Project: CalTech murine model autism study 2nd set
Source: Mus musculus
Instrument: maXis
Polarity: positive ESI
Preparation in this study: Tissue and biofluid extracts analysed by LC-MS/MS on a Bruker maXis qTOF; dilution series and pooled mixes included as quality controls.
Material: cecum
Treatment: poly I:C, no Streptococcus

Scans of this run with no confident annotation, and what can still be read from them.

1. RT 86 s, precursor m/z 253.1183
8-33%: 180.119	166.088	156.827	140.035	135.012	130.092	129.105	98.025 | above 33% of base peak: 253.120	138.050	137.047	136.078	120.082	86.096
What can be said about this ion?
Ion formula C12H17N2O4+; adduct and structure open. This scan alone may not settle the call. Much of the strong signal is not assigned to this ion.

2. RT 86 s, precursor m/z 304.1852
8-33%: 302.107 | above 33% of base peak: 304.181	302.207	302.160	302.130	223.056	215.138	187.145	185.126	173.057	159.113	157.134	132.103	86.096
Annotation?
Fragments with one fitting formula: 159.113 C7H15N2O2+, 86.096 C5H12N+. No formula scored well. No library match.

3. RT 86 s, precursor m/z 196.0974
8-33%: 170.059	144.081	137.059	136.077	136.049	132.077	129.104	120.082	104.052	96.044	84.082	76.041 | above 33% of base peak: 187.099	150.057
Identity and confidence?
Precursor loses C2H6O to 150.057, C2H4O2 to 136.077. Fragments with one fitting formula: 144.081 C10H10N+, 96.044 C5H6NO+. No formula scored well. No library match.

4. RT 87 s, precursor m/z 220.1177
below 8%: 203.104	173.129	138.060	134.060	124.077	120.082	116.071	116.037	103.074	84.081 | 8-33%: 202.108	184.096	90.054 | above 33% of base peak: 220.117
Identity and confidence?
[M+H]+ of C9H17NO5, probably pantothenic acid, CC(C)(CO)C(O)C(=O)NCCC(=O)O. Class: Organooxygen compounds. Estimated probability 0.86.
Annotated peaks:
84.081 = C5H10N+
90.054 = C3H8NO2+
103.074 = C5H11O2+
116.071 = C5H10NO2+
120.082 = C8H10N+
134.060 = C8H8NO+
184.096 = C9H14NO3+
202.108 = C9H16NO4+
220.117 = C9H18NO5+ (precursor)
Structure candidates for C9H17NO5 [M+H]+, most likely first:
pantothenic acid, CC(C)(CO)C(O)C(=O)NCCC(=O)O 86%
other 14%

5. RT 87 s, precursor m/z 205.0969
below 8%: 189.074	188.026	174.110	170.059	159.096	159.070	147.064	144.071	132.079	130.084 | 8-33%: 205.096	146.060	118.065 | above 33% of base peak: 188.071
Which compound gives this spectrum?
[M+H]+ of C11H12N2O2, probably Tryptophan, NC(Cc1c[nH]c2ccccc12)C(=O)O. Class: Indoles and derivatives. This scan alone may not settle the call. Estimated probability 0.72.
Annotated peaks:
118.065 = C8H8N+
146.060 = C9H8NO+
188.071 = C11H10NO2+
205.096 = C11H13N2O2+ (precursor)
Structure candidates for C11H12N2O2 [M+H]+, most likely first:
Tryptophan, NC(Cc1c[nH]c2ccccc12)C(=O)O 72%
other 28%

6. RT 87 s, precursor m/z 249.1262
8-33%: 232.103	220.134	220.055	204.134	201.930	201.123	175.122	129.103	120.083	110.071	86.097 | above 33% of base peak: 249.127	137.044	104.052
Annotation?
Precursor loses CH4S to 201.123, C5H7NO3 to 120.083. Fragments with one fitting formula: 129.103 C6H13N2O+, 86.097 C5H12N+. No formula scored well. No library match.

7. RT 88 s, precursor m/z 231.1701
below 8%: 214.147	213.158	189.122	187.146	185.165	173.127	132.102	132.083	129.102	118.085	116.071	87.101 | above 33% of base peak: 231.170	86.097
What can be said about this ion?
[M+H]+ of C11H22N2O3; probably ValylIsoleucine, CCC(C)C(NC(=O)C(N)C(C)C)C(=O)O or a near isomer. Class: Carboxylic acids and derivatives. This scan alone may not settle the call. Estimated probability 0.72.
Annotated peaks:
86.097 = C5H12N+
118.085 = C5H12NO2+
129.102 = C6H13N2O+
132.102 = C6H14NO2+
185.165 = C10H21N2O+
231.170 = C11H23N2O3+ (precursor)

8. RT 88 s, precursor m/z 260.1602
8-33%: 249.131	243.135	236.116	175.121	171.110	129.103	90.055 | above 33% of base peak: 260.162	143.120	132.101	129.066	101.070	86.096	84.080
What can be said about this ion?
Precursor loses NH3 to 243.135. Fragments with one fitting formula: 129.066 C5H9N2O2+, 101.070 C4H9N2O+, 90.055 C3H8NO2+. No formula scored well. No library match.

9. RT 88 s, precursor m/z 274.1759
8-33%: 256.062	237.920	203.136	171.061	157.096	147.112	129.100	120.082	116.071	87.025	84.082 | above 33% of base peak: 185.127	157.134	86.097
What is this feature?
Fragments with one fitting formula: 157.134 C8H17N2O+, 116.071 C5H10NO2+, 86.097 C5H12N+. No formula scored well. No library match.

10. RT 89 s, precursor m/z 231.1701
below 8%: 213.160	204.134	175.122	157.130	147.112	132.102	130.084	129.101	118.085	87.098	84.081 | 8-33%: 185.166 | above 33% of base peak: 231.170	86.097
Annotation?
Likely formula C11H22N2O3 ([M+H]+, ion C11H23N2O3+). Class: Carboxylic acids and derivatives. Estimated probability 0.97.
Annotated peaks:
84.081 = C5H10N+
86.097 = C5H12N+
132.102 = C6H14NO2+
147.112 = C6H15N2O2+
185.166 = C10H21N2O+
231.170 = C11H23N2O3+ (precursor)
Structure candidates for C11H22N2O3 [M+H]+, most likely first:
CCCCNCC(=O)NC(C(=O)O)C(C)C 30%
Leucylvaline, CC(C)CC(N)C(=O)NC(C(=O)O)C(C)C 12%
H-Ile-Val-OH, CCC(C)C(N)C(=O)NC(C(=O)O)C(C)C 7%
Valylleucine, CC(C)CC(NC(=O)C(N)C(C)C)C(=O)O 4%
other 47%

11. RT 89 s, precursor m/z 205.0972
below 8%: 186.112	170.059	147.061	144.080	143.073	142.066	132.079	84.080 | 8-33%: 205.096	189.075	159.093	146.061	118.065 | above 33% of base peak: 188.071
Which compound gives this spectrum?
[M+H]+ of C11H12N2O2, probably Tryptophan, NC(Cc1c[nH]c2ccccc12)C(=O)O. Class: Indoles and derivatives. This scan alone may not settle the call. Estimated probability 0.87.
Annotated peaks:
118.065 = C8H8N+
144.080 = C10H10N+
146.061 = C9H8NO+
188.071 = C11H10NO2+
205.096 = C11H13N2O2+ (precursor)
Structure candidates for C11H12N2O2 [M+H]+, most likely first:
Tryptophan, NC(Cc1c[nH]c2ccccc12)C(=O)O 87%
other 13%

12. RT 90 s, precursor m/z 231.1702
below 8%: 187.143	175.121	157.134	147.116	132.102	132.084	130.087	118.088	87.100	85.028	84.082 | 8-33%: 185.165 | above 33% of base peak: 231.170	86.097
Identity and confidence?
Likely formula C11H22N2O3 ([M+H]+, ion C11H23N2O3+). Class: Carboxylic acids and derivatives. This scan alone may not settle the call. Estimated probability 0.93.
Annotated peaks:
86.097 = C5H12N+
132.102 = C6H14NO2+
185.165 = C10H21N2O+
231.170 = C11H23N2O3+ (precursor)
Structure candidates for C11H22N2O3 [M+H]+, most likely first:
CCCCNCC(=O)NC(C(=O)O)C(C)C 30%
Leucylvaline, CC(C)CC(N)C(=O)NC(C(=O)O)C(C)C 11%
H-Ile-Val-OH, CCC(C)C(N)C(=O)NC(C(=O)O)C(C)C 6%
Valylleucine, CC(C)CC(NC(=O)C(N)C(C)C)C(=O)O 4%
other 49%

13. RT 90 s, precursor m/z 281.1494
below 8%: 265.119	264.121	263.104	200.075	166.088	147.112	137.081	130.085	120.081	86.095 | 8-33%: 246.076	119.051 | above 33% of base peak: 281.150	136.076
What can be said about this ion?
[M+H]+ of C14H20N2O4; probably Tyrosyl-Valine, CC(C)C(NC(=O)C(N)Cc1ccc(O)cc1)C(=O)O or a near isomer. Class: Carboxylic acids and derivatives. Estimated probability 0.71.
Annotated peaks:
120.081 = C8H10N+
136.076 = C8H10NO+
147.112 = C6H15N2O2+
281.150 = C14H21N2O4+ (precursor)
Structure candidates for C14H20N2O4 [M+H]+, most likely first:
Tyrosyl-Valine, CC(C)C(NC(=O)C(N)Cc1ccc(O)cc1)C(=O)O 20%
CCCC(NC(=O)C(N)Cc1ccc(O)cc1)C(=O)O (in silico) 3%
other 77%

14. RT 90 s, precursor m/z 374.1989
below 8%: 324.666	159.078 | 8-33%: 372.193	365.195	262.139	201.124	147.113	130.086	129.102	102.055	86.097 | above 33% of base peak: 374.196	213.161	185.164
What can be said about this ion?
Fragments with one fitting formula: 147.113 C6H15N2O2+, 130.086 C6H12NO2+, 129.102 C6H13N2O+, 102.055 C4H8NO2+, 86.097 C5H12N+. No formula scored well. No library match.

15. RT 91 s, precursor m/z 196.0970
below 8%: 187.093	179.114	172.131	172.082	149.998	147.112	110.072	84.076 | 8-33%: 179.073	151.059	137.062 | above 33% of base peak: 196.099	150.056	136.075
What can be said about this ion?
Likely formula C10H13NO3 ([M+H]+, ion C10H14NO3+). Estimated probability 0.77.
Annotated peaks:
136.075 = C8H10NO+
150.056 = C8H8NO2+
196.099 = C10H14NO3+ (precursor)
Structure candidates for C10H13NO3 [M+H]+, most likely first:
Tyrosine methyl ester, COC(=O)C(N)Cc1ccc(O)cc1 7%
N-(4-ethoxyphenyl)-N-hydroxyacetamide, CCOc1ccc(N(O)C(C)=O)cc1 4%
other 89%

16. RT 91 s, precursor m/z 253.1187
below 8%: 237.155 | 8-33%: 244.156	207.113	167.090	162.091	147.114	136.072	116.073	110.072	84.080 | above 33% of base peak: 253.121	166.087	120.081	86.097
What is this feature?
Precursor loses CH2O2 to 207.113. Fragments with one fitting formula: 120.081 C8H10N+, 86.097 C5H12N+, 84.080 C5H10N+. No formula scored well. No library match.

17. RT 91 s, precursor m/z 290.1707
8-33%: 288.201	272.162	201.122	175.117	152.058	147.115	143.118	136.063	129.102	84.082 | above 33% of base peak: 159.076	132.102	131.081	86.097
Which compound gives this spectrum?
Likely formula C12H23N3O5 ([M+H]+, ion C12H24N3O5+). Estimated probability 0.76.
Annotated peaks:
84.082 = C5H10N+
86.097 = C5H12N+
129.102 = C6H13N2O+
131.081 = C5H11N2O2+
132.102 = C6H14NO2+
136.063 = C7H8N2O+•
143.118 = C7H15N2O+
152.058 = C7H8N2O2+•
159.076 = C6H11N2O3+
201.122 = C9H17N2O3+
Structure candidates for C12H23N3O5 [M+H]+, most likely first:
Ser-Ala-Ile, CCC(C)C(NC(=O)C(C)NC(=O)C(N)CO)C(=O)O 8%
Ala-Ser-Ile, CCC(C)C(NC(=O)C(CO)NC(=O)C(C)N)C(=O)O 7%
Ser-Ala-Leu, CC(C)CC(NC(=O)C(C)NC(=O)C(N)CO)C(=O)O 6%
Thr-Gly-Ile, CCC(C)C(NC(=O)CNC(=O)C(N)C(C)O)C(=O)O 5%
other 74%

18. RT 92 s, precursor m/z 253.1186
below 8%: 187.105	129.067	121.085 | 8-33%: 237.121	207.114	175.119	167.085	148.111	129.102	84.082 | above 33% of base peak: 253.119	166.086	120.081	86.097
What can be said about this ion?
[M+H]+ of C12H16N2O4; probably Ser-phe, NC(CO)C(=O)NC(Cc1ccccc1)C(=O)O or a near isomer. Class: Carboxylic acids and derivatives. Estimated probability 0.71.
Annotated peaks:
84.082 = C5H10N+
86.097 = C5H12N+
120.081 = C8H10N+
129.067 = C5H9N2O2+
129.102 = C6H13N2O+
148.111 = C10H14N+
166.086 = C9H12NO2+
207.114 = C11H15N2O2+
253.119 = C12H17N2O4+ (precursor)
Structure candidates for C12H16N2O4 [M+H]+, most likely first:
Ser-phe, NC(CO)C(=O)NC(Cc1ccccc1)C(=O)O 71%
other 29%

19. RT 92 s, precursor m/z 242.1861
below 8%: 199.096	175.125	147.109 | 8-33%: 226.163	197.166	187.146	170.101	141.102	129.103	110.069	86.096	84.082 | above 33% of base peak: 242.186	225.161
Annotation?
Ion formula C12H24N3O2+; adduct and structure open.

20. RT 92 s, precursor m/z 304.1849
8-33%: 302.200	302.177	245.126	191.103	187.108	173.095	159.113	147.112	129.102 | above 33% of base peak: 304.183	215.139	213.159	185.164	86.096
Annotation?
Fragments with one fitting formula: 159.113 C7H15N2O2+, 129.102 C6H13N2O+, 86.096 C5H12N+. No formula scored well. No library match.

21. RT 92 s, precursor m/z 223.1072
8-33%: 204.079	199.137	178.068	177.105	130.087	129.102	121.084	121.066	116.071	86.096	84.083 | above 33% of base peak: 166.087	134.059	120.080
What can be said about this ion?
Tentatively Glycyl-phenylalanine, NCC(=O)NC(Cc1ccccc1)C(=O)O or a related isomer (C11H14N2O3, [M+H]+). Class: Carboxylic acids and derivatives. Estimated probability 0.58.
Annotated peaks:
86.096 = C5H12N+
116.071 = C5H10NO2+
120.080 = C8H10N+
130.087 = C6H12NO2+
134.059 = C8H8NO+
166.087 = C9H12NO2+
Structure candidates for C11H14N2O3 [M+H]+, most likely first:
Glycyl-phenylalanine, NCC(=O)NC(Cc1ccccc1)C(=O)O 58%
other 42%

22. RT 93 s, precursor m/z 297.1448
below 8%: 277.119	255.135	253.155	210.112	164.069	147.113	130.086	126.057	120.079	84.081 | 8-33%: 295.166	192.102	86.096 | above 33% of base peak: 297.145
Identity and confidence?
Ion formula C14H21N2O5+; adduct and structure open. This scan alone may not settle the call.

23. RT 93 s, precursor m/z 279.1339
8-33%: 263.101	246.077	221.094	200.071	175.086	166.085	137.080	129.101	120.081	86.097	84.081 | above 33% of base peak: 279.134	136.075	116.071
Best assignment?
Tentatively tyrosyl-proline, NC(Cc1ccc(O)cc1)C(=O)N1CCCC1C(=O)O or a related isomer (C14H18N2O4, [M+H]+). Class: Carboxylic acids and derivatives. Estimated probability 0.65.
Annotated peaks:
84.081 = C5H10N+
86.097 = C5H12N+
116.071 = C5H10NO2+
120.081 = C8H10N+
129.101 = C6H13N2O+
136.075 = C8H10NO+
166.085 = C9H12NO2+
175.086 = C10H11N2O+
200.071 = C12H10NO2+
279.134 = C14H19N2O4+ (precursor)
Structure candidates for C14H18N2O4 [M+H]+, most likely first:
tyrosyl-proline, NC(Cc1ccc(O)cc1)C(=O)N1CCCC1C(=O)O 65%
other 35%

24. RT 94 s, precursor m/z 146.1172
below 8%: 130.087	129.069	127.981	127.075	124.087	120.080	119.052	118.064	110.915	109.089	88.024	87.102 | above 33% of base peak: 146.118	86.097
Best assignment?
Best ion formula, uncertain: C7H16NO2+. This scan alone may not settle the call. Estimated probability 0.90.
Annotated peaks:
86.097 = C5H12N+
146.118 = C7H16NO2+ (precursor)

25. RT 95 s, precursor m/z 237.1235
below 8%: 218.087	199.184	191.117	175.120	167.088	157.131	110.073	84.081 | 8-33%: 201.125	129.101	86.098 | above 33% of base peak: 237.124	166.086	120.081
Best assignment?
Likely formula C12H16N2O3 ([M+H]+, ion C12H17N2O3+). Class: Carboxylic acids and derivatives. This scan alone may not settle the call. Estimated probability 0.90.
Annotated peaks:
84.081 = C5H10N+
120.081 = C8H10N+
166.086 = C9H12NO2+
237.124 = C12H17N2O3+ (precursor)
Structure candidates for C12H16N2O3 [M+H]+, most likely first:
Ala-phe, CC(N)C(=O)NC(Cc1ccccc1)C(=O)O 15%
other 85%

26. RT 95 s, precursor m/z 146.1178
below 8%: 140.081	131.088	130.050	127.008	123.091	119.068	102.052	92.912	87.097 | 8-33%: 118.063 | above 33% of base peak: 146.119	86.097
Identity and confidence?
Ion formula C7H16NO2+; adduct and structure open. Class: Carboxylic acids and derivatives. This scan alone may not settle the call. Estimated probability 0.96.
Annotated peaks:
86.097 = C5H12N+
146.119 = C7H16NO2+ (precursor)

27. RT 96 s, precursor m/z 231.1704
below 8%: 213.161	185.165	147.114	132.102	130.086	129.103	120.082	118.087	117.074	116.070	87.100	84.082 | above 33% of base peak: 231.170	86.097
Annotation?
Likely formula C11H22N2O3 ([M+H]+, ion C11H23N2O3+). Class: Carboxylic acids and derivatives. Estimated probability 1.00.
Annotated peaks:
86.097 = C5H12N+
116.070 = C5H10NO2+
118.087 = C5H12NO2+
132.102 = C6H14NO2+
185.165 = C10H21N2O+
213.161 = C11H21N2O2+
231.170 = C11H23N2O3+ (precursor)
Structure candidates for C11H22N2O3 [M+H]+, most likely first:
CCCCNCC(=O)NC(C(=O)O)C(C)C 30%
Leucylvaline, CC(C)CC(N)C(=O)NC(C(=O)O)C(C)C 12%
H-Ile-Val-OH, CCC(C)C(N)C(=O)NC(C(=O)O)C(C)C 7%
Valylleucine, CC(C)CC(NC(=O)C(N)C(C)C)C(=O)O 4%
other 47%

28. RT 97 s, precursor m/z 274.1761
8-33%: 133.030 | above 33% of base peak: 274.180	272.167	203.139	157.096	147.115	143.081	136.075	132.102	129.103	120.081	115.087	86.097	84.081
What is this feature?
Fragments with one fitting formula: 132.102 C6H14NO2+, 115.087 C5H11N2O+, 86.097 C5H12N+, 84.081 C5H10N+. No formula scored well. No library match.

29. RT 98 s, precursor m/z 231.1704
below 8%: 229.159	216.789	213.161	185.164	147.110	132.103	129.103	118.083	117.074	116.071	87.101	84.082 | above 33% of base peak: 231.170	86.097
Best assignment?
Likely formula C11H22N2O3 ([M+H]+, ion C11H23N2O3+). Class: Carboxylic acids and derivatives. Estimated probability 0.99.
Annotated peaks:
84.082 = C5H10N+
86.097 = C5H12N+
116.071 = C5H10NO2+
129.103 = C6H13N2O+
132.103 = C6H14NO2+
185.164 = C10H21N2O+
231.170 = C11H23N2O3+ (precursor)
Structure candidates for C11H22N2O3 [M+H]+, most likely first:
CCCCNCC(=O)NC(C(=O)O)C(C)C 30%
Leucylvaline, CC(C)CC(N)C(=O)NC(C(=O)O)C(C)C 12%
H-Ile-Val-OH, CCC(C)C(N)C(=O)NC(C(=O)O)C(C)C 7%
Valylleucine, CC(C)CC(NC(=O)C(N)C(C)C)C(=O)O 4%
other 47%
